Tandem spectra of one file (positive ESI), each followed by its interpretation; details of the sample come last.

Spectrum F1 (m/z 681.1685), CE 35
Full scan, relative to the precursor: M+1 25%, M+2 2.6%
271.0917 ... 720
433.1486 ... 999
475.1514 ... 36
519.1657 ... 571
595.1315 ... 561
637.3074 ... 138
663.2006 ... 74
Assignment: Tentative formulas, best first: C34H30N2NaO12+ (score 0.42, explains 80%). Observed at 2473 s.

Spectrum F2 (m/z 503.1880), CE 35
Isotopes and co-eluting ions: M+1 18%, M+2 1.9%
323.2520 ... 49
327.2515 ... 78
335.1812 ... 91
341.1358 ... 999 C18H22NaO5+
Assignment: Tentative composition C24H32NaO10+. Observed at 1960 s.

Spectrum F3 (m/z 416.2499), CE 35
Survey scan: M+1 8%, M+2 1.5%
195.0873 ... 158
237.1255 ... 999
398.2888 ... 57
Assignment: Unassigned. Observed at 2355 s.

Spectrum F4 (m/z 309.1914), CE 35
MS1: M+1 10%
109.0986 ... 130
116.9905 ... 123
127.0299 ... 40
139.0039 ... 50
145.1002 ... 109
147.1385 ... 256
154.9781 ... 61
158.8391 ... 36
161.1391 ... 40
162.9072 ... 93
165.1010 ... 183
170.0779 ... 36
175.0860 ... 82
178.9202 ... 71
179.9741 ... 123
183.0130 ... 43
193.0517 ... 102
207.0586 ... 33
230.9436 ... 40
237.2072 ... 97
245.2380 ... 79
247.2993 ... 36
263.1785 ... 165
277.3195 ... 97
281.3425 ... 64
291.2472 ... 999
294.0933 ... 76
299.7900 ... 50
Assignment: Neutral losses: C6H10O5 to 147.1385. Observed at 2261 s.

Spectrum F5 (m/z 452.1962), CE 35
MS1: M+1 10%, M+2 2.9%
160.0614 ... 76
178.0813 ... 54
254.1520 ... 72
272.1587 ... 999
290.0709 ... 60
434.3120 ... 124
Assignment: No confident match or formula. Observed at 2066 s.

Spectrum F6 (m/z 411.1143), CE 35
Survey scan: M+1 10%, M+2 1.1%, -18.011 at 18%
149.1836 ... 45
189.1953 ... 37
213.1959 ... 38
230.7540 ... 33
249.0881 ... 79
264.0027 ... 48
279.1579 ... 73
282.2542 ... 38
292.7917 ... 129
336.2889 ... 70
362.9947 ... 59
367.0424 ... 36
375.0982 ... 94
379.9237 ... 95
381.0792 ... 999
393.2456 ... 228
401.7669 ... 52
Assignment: Tentative formulas, best first: C16H19N4O9+ (score 0.08, explains 26%). Observed at 1667 s.

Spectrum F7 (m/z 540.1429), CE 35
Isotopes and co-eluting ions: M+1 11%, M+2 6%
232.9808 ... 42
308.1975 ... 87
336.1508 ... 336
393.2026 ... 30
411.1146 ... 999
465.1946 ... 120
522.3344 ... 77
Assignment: Tentative formulas, best first: C19H31N3O11PS+ (score 0.39, explains 77%). Observed at 1536 s.

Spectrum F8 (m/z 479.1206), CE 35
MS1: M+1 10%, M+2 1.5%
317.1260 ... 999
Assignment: Tentative composition C22H23O12+. May be an in-source fragment. Observed at 2187 s.

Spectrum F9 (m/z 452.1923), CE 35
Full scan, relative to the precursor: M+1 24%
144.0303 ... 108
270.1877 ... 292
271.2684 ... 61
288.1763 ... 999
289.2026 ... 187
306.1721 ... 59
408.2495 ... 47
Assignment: Unassigned. Observed at 2379 s.

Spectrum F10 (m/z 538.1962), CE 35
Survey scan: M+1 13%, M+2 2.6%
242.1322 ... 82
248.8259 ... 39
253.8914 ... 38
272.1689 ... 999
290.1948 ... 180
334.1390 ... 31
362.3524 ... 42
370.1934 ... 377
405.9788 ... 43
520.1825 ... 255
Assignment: No annotation. Observed at 2071 s.

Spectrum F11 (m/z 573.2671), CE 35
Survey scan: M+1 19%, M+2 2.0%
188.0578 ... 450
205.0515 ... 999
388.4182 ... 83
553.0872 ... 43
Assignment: Tentative formulas, best first: C25H42N4O9P+ (score 0.29, explains 58%). Observed at 2027 s.

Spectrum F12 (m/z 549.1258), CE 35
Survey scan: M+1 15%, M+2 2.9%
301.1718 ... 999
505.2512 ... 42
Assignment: Tentative formulas, best first: C20H32NaO12P2+ (score 0.31, explains 72%). Observed at 2350 s.

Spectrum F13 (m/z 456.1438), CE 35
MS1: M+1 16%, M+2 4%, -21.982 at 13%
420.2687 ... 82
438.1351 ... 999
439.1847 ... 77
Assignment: Tentative formulas, best first: C27H22NO6+ (score 0.74, explains 42%). Observed at 1817 s.

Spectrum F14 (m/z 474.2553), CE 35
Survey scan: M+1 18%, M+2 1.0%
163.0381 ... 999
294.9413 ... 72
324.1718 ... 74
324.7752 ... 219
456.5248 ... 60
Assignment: Tentative formulas, best first: C18H41N3O9P+ (score 0.24, explains 47%). Observed at 2447 s.

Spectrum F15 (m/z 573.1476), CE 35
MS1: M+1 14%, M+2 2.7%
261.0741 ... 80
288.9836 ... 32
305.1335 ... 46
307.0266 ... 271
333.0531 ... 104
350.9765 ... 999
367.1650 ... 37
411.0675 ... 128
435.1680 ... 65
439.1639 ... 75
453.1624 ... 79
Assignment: Tentative formulas, best first: C28H26N2NaO10+ (score 0.15, explains 86%). Observed at 1569 s.

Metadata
Listed for the study as a whole: Petroselinum crispum, blank sample
Instrument: LTQ-FT (Thermo Fisher Scientific)
This injection: organism: Petroselinum crispum; treatment: cultivation shelf grown; cultivar: Paramount
Data set: LC-MS analysis of parsley
